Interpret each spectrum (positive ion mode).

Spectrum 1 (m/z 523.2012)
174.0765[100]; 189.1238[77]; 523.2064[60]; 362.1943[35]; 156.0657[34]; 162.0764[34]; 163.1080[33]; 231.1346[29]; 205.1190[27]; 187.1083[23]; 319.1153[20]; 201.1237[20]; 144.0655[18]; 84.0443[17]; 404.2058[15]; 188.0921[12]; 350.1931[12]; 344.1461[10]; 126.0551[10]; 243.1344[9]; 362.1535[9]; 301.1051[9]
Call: Fragments with one fitting formula: 163.1080 C6H15N2O3+, 156.0657 C7H10NO3+, 144.0655 C6H10NO3+, 126.0551 C6H8NO2+, 84.0443 C4H6NO+. Possible markers: 84.0443 (glutamate or glutamine fragment). No formula scored well. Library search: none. Eluted at 0.6 min.

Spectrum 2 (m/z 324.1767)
163.1077[100] <C6H15N2O3+ (loss of C6H11NO4)>; 162.0761[25] <C6H12NO4+ (loss of C6H14N2O3)>; 144.0655[15] <C6H10NO3+ (loss of C6H16N2O4)>; 84.0443[12] <C4H6NO+>; 145.0971[12] <C6H13N2O2+ (loss of C6H13NO5)>; 115.0389[8] <C5H7O3+>; 102.0549[7] <C4H8NO2+>; 68.0494[6] <C4H6N+>; 205.1184[5] <C8H17N2O4+ (loss of C4H9NO3)>; 85.0283[5] <C4H5O2+>; 187.1078[4]; 110.0600[3]; 60.0444[3]; 126.0549[3]; 97.0284[2]; 146.0811[2]; 173.0921[2]; 98.0600[2]; 128.0705[2]; 109.0760[1]; 69.0334[1]; 72.0443[1]
Call: C12H26N3O7+; most likely C12H25N3O7 as [M+H]+. No structure assigned. Estimated probability 0.99. Eluted at 0.6 min.
Structure candidates for C12H25N3O7 [M+H]+, most likely first: 4-O-(6-Amino-6-deoxy-glucopyranosyl)-2-deoxy-streptamine, NCC1OC(OC2C(N)CC(N)C(O)C2O)C(O)C(O)C1O, p=27% | Paromamine, NC1CC(N)C(OC2OC(CO)C(O)C(O)C2N)C(O)C1O, p=21% | Tobramycin, fragment AB or degraded, NC1CC(N)C(OC2OC(CO)C(O)C(N)C2O)C(O)C1O, p=10% | none of these, p=42%

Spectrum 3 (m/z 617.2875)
163.1077[100] <C6H15N2O3+>; 277.1397[100] <C11H21N2O6+>; 276.1082[79] <C11H18NO7+>; 259.1289[65] <C11H19N2O5+>; 295.1502[50] <C11H23N2O7+>; 241.1184[49] <C11H17N2O4+>; 162.0760[46] <C6H12NO4+>; 319.1501[37] <C13H23N2O7+>; 205.1184[37] <C8H17N2O4+>; 456.2185[37] <C17H34N3O11+ (loss of C6H11NO4)>; 294.1187[33] <C11H20NO8+>; 258.0973[27] <C11H16NO6+>; 187.1078[25] <C8H15N2O3+>; 438.2081[25] <C17H32N3O10+ (loss of C6H13NO5)>; 324.1767[22] <C12H26N3O7+>; 337.1605[22] <C13H25N2O8+>; 301.1398[21] <C13H21N2O6+>; 420.1981[21] <C17H30N3O9+ (loss of C6H15NO6)>; 144.0654[20] <C6H10NO3+>; 402.1875[19] <C19H30O9+•>; 234.0973[19] <C9H16NO6+>; 617.2859[15] <precursor>
Call: C23H45N4O15+; most likely C23H44N4O15 as [M+H]+. No structure assigned. Estimated probability 0.97. Eluted at 0.7 min.
Structure candidates for C23H44N4O15 [M+H]+, most likely first: 6'''-Hydroxyparmomomycin, NC1CC(N)C(OC2OC(CO)C(O)C(O)C2N)C(OC2OC(CO)C(OC3OC(CO)C(O)C(O)C3N)C2O)C1O, p=18% | none of these, p=82%

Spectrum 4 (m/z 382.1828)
221.1132[100] <C8H17N2O5+ (loss of C6H11NO4)>; 162.0760[29] <C6H12NO4+>; 203.1026[17] <C8H15N2O4+ (loss of C6H13NO5)>; 144.0655[16] <C6H10NO3+>; 163.1077[13] <C6H15N2O3+>; 115.0389[9] <C5H7O3+>; 175.1077[8] <C7H15N2O3+>; 102.0549[8] <C4H8NO2+>; 84.0443[7] <C4H6NO+>; 142.0498[6] <C6H8NO3+>; 68.0495[5] <C4H6N+>; 220.0818[4]; 126.0549[3]; 85.0283[3]; 76.0392[3]; 202.0709[2]; 96.0443[2]; 110.0600[2]; 88.0392[2]; 157.0971[2]; 128.0705[2]; 168.0656[2]
Call: Ion formula probably C14H28N3O9+. Estimated probability 0.65. Eluted at 0.7 min.

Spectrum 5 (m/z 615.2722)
163.1078[100] <C6H15N2O3+>; 205.1187[44] <C8H17N2O4+>; 454.2037[24] <C17H32N3O11+ (loss of C6H11NO4)>; 162.0762[22] <C6H12NO4+>; 292.1036[19] <C11H18NO8+>; 364.1721[18] <C14H26N3O8+>; 187.1080[15] <C8H15N2O3+>; 274.0930[15] <C11H16NO7+>; 221.1136[13] <C8H17N2O5+>; 293.1352[12] <C11H21N2O7+>; 335.1456[10] <C13H23N2O8+>; 324.1771[9] <C12H26N3O7+>; 615.2728[8] <precursor>; 235.1294[8] <C9H19N2O5+>; 144.0656[7] <C6H10NO3+>; 234.0976[7] <C9H16NO6+>; 317.1353[6] <C13H21N2O7+>; 190.0712[5] <C7H12NO5+>; 172.0607[5] <C7H10NO4+>; 145.0973[5] <C6H13N2O2+>; 366.1877[4]; 250.0926[4]
Call: C23H43N4O15+; most likely C23H42N4O15 as [M+H]+. No structure assigned. Estimated probability 0.89. Eluted at 0.7 min.

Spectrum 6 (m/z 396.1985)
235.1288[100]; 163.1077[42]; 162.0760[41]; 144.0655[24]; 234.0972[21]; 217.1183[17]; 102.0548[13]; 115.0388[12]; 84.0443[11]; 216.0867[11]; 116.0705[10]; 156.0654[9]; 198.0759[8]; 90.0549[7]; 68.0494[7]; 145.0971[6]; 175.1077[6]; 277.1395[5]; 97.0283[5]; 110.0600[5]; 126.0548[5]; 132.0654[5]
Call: Formula candidates: C15H30N3O9+ 0.55. Assuming C15H30N3O9+: fragments: 277.1395 C11H21N2O6+, 235.1288 C9H19N2O5+, 234.0972 C9H16NO6+, 217.1183 C9H17N2O4+, 216.0867 C9H14NO5+, 198.0759 C9H12NO4+, 175.1077 C7H15N2O3+, 163.1077 C6H15N2O3+, 162.0760 C6H12NO4+, 156.0654 C7H10NO3+, 145.0971 C6H13N2O2+, 144.0655 C6H10NO3+, 132.0654 C5H10NO3+, 126.0548 C6H8NO2+, 116.0705 C5H10NO2+, 115.0388 C5H7O3+, 110.0600 C6H8NO+, 102.0548 C4H8NO2+, 97.0283 C5H5O2+, 90.0549 C3H8NO2+, 84.0443 C4H6NO+, 68.0494 C4H6N+. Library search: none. Eluted at 0.7 min.

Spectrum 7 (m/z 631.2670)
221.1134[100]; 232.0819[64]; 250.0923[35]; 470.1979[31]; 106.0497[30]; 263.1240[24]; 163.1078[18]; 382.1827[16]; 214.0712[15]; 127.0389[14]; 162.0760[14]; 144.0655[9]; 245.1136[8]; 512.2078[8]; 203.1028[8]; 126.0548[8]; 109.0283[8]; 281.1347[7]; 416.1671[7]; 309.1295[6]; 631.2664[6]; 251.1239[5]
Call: Fragments with one fitting formula: 163.1078 C6H15N2O3+, 144.0655 C6H10NO3+, 127.0389 C6H7O3+, 126.0548 C6H8NO2+, 109.0283 C6H5O2+, 106.0497 C3H8NO3+. No formula scored well. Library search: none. Eluted at 0.7 min.

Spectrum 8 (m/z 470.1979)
221.1135[100] <C8H17N2O5+>; 232.0820[80] <C9H14NO6+>; 106.0498[51] <C3H8NO3+>; 250.0925[37] <C9H16NO7+>; 127.0390[23] <C6H7O3+>; 214.0712[21] <C9H12NO5+>; 309.1296[16] <C11H21N2O8+ (loss of C6H11NO4)>; 162.0762[16] <C6H12NO4+>; 144.0656[15] <C6H10NO3+>; 203.1029[15] <C8H15N2O4+>; 126.0550[15] <C6H8NO2+>; 109.0284[14] <C6H5O2+>; 118.0499[12] <C4H8NO3+>; 163.1079[12] <C6H15N2O3+>; 251.1241[11] <C9H19N2O6+>; 220.0819[10] <C8H14NO6+>; 233.1136[6] <C9H17N2O5+>; 102.0549[5] <C4H8NO2+>; 84.0444[5] <C4H6NO+>; 115.0390[5] <C5H7O3+>; 198.0762[5] <C9H12NO4+>; 88.0393[5] <C3H6NO2+>
Call: Ion formula probably C17H32N3O12+. Estimated probability 0.72. Eluted at 0.7 min.

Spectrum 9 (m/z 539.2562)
189.1233[100] <C8H17N2O3+>; 378.1880[99] <C15H28N3O8+ (loss of C6H11NO4)>; 231.1342[27] <C10H19N2O4+>; 420.1988[17]; 402.1881[16]; 162.0760[13] <C6H12NO4+>; 360.1770[10] <C15H26N3O7+ (loss of C6H13NO5)>; 144.0653[7] <C6H10NO3+>; 84.0441[7] <C4H6NO+>; 350.1925[6] <C14H28N3O7+ (loss of C7H11NO5)>; 539.2541[5] <precursor>; 213.1236[5] <C10H17N2O3+>; 163.1076[4]; 342.1673[3]; 171.1129[3]; 126.0547[3]; 221.1136[3]; 384.1774[3]; 319.1145[3]; 334.1610[2]; 110.0598[2]; 276.1558[2]
Call: Ion formula probably C21H39N4O12+. This ion alone may not settle the call. Estimated probability 0.79. Eluted at 0.7 min.

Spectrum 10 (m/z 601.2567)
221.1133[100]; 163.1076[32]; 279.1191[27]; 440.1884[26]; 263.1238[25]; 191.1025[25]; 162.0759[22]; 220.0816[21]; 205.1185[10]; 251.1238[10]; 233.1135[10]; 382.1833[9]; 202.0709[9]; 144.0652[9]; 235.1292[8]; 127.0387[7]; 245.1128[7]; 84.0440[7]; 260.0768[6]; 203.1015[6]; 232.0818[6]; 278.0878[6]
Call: Fragments with one fitting formula: 163.1076 C6H15N2O3+, 144.0652 C6H10NO3+, 127.0387 C6H7O3+, 84.0440 C4H6NO+. Formula candidates: C22H41N4O15+ 0.42. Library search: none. Eluted at 0.7 min.

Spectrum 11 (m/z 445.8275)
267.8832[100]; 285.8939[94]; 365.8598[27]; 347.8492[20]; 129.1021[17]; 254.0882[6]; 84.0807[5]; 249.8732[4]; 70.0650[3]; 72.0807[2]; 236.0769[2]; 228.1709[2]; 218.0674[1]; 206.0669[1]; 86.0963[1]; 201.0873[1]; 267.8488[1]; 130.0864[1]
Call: Likely inorganic or metal-containing ion. Estimated probability 0.80. Eluted at 0.9 min.

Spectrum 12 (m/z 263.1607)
114.0913[100] <C6H12NO+ (loss of C5H11NO4)>; 70.0651[73] <C4H8N+ (loss of C7H15NO5)>; 72.0807[33] <C4H10N+ (loss of C7H13NO5)>; 150.0913[32] <C9H12NO+ (loss of C2H11NO4)>; 209.1285[23] <C11H17N2O2+ (loss of 3 H2O)>; 131.1178[15] <C6H15N2O+ (loss of C5H8O4)>; 84.0807[10] <C5H10N+ (loss of C6H13NO5)>; 96.0443[9] <C5H6NO+ (loss of C6H17NO4)>; 84.0443[9] <C4H6NO+ (loss of C7H17NO4)>; 112.0756[9] <C6H10NO+ (loss of C5H13NO4)>; 97.0284[7] <C5H5O2+ (loss of C6H18N2O3)>; 81.0334[6] <C5H5O+ (loss of C6H18N2O4)>; 72.0444[6] <C3H6NO+ (loss of C8H17NO4)>; 173.1285[6] <C8H17N2O2+ (loss of C3H6O3)>; 98.0318[5]; 56.0495[4] <C3H6N+>; 181.0688[4]; 110.0712[4]; 98.0599[4]; 95.0604[4]; 60.0444[4]; 86.0964[4]
Call: C11H23N2O5+; most likely C11H22N2O5 as [M+H]+. No structure assigned. Estimated probability 0.85. Eluted at 0.9 min.

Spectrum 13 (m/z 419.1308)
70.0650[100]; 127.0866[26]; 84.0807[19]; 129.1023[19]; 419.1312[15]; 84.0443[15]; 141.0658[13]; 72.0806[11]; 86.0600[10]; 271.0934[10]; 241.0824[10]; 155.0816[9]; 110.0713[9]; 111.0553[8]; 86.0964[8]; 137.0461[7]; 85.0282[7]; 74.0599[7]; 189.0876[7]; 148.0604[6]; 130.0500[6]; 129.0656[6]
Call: Formula candidates: C16H23N2O11+ 0.52. Top candidate: [M+H]+ of C16H22N2O11. Assuming C16H23N2O11+: fragment formulas: 271.0934 C11H15N2O6+, 241.0824 C10H13N2O5+, 189.0876 C7H13N2O4+, 155.0816 C7H11N2O2+, 148.0604 C5H10NO4+, 141.0658 C6H9N2O2+, 130.0500 C5H8NO3+, 129.1023 C6H13N2O+, 129.0656 C5H9N2O2+, 127.0866 C6H11N2O+, 111.0553 C5H7N2O+, 86.0964 C5H12N+, 86.0600 C4H8NO+, 85.0282 C4H5O2+, 84.0807 C5H10N+, 84.0443 C4H6NO+, 74.0599 C3H8NO+, 72.0806 C4H10N+, 70.0650 C4H8N+. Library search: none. Eluted at 0.9 min.

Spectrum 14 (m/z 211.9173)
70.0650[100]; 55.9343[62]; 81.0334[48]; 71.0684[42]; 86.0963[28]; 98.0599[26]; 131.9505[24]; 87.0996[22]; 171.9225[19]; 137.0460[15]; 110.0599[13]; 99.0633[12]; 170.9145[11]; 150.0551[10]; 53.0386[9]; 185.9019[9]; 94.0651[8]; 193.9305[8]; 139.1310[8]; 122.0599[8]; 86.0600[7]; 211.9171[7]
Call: Likely iron adduct ion: FeC3H5O5Cl+. A better scan would help confirm this. Estimated probability 0.81. Eluted at 1.0 min.

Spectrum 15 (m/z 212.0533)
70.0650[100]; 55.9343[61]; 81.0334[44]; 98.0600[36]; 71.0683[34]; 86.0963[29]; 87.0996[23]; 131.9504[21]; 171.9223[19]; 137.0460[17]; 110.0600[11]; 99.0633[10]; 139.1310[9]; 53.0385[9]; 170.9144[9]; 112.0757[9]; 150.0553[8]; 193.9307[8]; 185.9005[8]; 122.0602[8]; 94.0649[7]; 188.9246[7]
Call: Fragments with one fitting formula: 112.0757 C6H10NO+, 110.0600 C6H8NO+, 98.0600 C5H8NO+, 94.0649 C6H8N+, 81.0334 C5H5O+, 70.0650 C4H8N+, 53.0385 C4H5+. Possible markers: 70.0650 (proline immonium). No formula scored well. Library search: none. Eluted at 1.0 min.

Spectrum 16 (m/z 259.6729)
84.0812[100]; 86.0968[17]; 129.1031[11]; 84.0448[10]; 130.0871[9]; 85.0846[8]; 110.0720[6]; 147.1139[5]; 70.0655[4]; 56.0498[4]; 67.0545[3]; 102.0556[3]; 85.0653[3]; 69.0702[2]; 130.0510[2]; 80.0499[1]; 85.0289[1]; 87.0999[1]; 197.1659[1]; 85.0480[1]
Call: No formula scored well. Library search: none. Eluted at 1.0 min.

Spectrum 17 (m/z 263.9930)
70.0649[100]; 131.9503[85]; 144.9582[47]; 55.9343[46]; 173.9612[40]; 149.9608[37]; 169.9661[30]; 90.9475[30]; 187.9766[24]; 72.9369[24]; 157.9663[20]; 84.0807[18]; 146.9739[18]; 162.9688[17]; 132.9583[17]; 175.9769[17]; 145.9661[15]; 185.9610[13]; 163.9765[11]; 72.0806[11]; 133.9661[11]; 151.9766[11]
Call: Likely inorganic or metal-containing ion. Estimated probability 0.80. Eluted at 1.0 min.

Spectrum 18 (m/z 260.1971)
84.0806[100] <C5H10N+ (loss of C7H16N2O3)>; 130.0862[56] <C6H12NO2+ (loss of C6H14N2O)>; 86.0962[53] <C5H12N+ (loss of C7H14N2O3)>; 129.1022[39] <C6H13N2O+ (loss of C6H13NO2)>; 147.1128[35] <C6H15N2O2+ (loss of C6H11NO)>; 70.0650[12] <C4H8N+ (loss of C8H18N2O3)>; 110.0712[8] <C5H8N3+ (loss of C7H18O3)>; 84.0443[5] <C4H6NO+ (loss of C8H20N2O2)>; 56.0494[5] <C3H6N+>; 72.0808[3]; 101.1071[3]; 130.0497[2]; 74.0600[2]; 127.0864[2]; 90.9475[2]; 236.2713[2]
Call: C12H26N3O3+; most likely C12H25N3O3 as [M+H]+. No structure assigned. Estimated probability 0.98. Eluted at 1.0 min.
Structure candidates for C12H25N3O3 [M+H]+, most likely first: isoleucyl-lysine, CCC(C)C(N)C(=O)NC(CCCCN)C(=O)O, p=20% | leucyllysine, CC(C)CC(N)C(=O)NC(CCCCN)C(=O)O, p=12% | none of these, p=68%

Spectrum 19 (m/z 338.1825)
136.0755[100] <C8H10NO+>; 175.1188[69] <C6H15N4O2+ (loss of C9H9NO2)>; 70.0650[43] <C4H8N+>; 158.0923[22] <C6H12N3O2+ (loss of C9H12N2O2)>; 60.0556[21]; 116.0704[18] <C5H10NO2+>; 338.1819[17] <precursor>; 206.0923[16] <C10H12N3O2+ (loss of C5H12N2O2)>; 115.0864[8] <C5H11N2O+>; 112.0868[8] <C5H10N3+>; 130.0972[6] <C5H12N3O+>; 119.0489[5] <C8H7O+>; 72.0806[4] <C4H10N+>; 157.1082[4]; 321.1555[4]; 91.0541[3]; 114.1025[2]; 100.0505[2]; 303.1448[2]; 140.0818[2]; 278.1495[2]; 113.0708[2]
Call: [M+H]+ of C15H23N5O4; probably Kyotorphin, N=C(N)NCCCC(NC(=O)C(N)Cc1ccc(O)cc1)C(=O)O or a near isomer. Estimated probability 0.82. Eluted at 1.0 min.
Structure candidates for C15H23N5O4 [M+H]+, most likely first: Kyotorphin, N=C(N)NCCCC(NC(=O)C(N)Cc1ccc(O)cc1)C(=O)O, p=82% | none of these, p=18%

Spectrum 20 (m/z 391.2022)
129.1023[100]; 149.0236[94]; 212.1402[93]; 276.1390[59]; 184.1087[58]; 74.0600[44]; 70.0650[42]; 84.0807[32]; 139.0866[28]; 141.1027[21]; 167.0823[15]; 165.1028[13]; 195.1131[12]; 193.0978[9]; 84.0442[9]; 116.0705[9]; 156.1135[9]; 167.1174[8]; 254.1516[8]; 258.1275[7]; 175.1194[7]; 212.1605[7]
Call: Formula candidates: C24H27N2O3+ 0.86. Top candidate: [M+H]+ of C24H26N2O3. Assuming C24H27N2O3+: main product ions: 276.1390 C19H18NO+, 258.1275 C19H16N+, 195.1131 C10H15N2O2+, 193.0978 C10H13N2O2+, 167.1174 C9H15N2O+, 167.0823 C8H11N2O2+, 165.1028 C9H13N2O+, 149.0236 C8H5O3+, 141.1027 C7H13N2O+, 139.0866 C7H11N2O+, 129.1023 C6H13N2O+, 116.0705 C5H10NO2+, 84.0807 C5H10N+, 84.0442 C4H6NO+, 74.0600 C3H8NO+, 70.0650 C4H8N+. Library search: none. Eluted at 1.0 min.

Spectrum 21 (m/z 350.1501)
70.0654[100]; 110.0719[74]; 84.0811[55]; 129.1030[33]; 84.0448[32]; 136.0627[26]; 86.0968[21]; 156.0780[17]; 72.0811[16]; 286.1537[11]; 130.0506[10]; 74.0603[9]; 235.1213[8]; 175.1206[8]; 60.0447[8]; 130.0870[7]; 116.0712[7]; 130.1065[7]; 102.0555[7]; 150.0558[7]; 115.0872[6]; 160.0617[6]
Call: Formula candidates: C20H20N3O3+ 0.81. Top candidate: [M+H]+ of C20H19N3O3. Assuming C20H20N3O3+: main product ions: 150.0558 C8H8NO2+, 130.0870 C6H12NO2+, 130.0506 C5H8NO3+, 129.1030 C6H13N2O+, 116.0712 C5H10NO2+, 115.0872 C5H11N2O+, 110.0719 C5H8N3+, 102.0555 C4H8NO2+, 86.0968 C5H12N+, 84.0811 C5H10N+, 84.0448 C4H6NO+, 74.0603 C3H8NO+, 72.0811 C4H10N+, 70.0654 C4H8N+, 60.0447 C2H6NO+. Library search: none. Eluted at 1.1 min.

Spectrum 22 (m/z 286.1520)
70.0650[100] <C4H8N+>; 84.0807[64] <C5H10N+>; 72.0807[59] <C4H10N+>; 110.0713[24] <C5H8N3+ (loss of C6H12N2O4)>; 86.0963[19] <C5H12N+>; 129.1023[16] <C6H13N2O+ (loss of C5H7N3O3)>; 84.0443[12] <C4H6NO+>; 200.1524[9]; 60.0807[7] <C3H10N+>; 116.0706[5] <C5H10NO2+ (loss of C6H10N4O2)>; 58.0651[5] <C3H8N+>; 74.0600[5] <C3H8NO+>; 60.0555[4]; 67.0541[4] <C5H7+>; 175.1198[4]; 100.0756[4]; 115.0865[4]; 130.0861[4]; 112.0869[3]; 112.0759[3]; 127.0866[3]; 155.1362[3]
Call: C11H20N5O4+; most likely C11H19N5O4 as [M+H]+. No structure assigned. A better scan would help confirm this. Estimated probability 0.75. Eluted at 1.1 min.
Structure candidates for C11H19N5O4 [M+H]+, most likely first: NC(N)=NCCCC(NC(=O)C1CCC(=O)N1)C(=O)O, p=14% | none of these, p=86%

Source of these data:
Source: Burkholderia
Acquired on: Orbitrap ID-X
Extract: XAD resin
Medium: M20
Method: Orbitrap ID-X LC-MS/MS
Dataset: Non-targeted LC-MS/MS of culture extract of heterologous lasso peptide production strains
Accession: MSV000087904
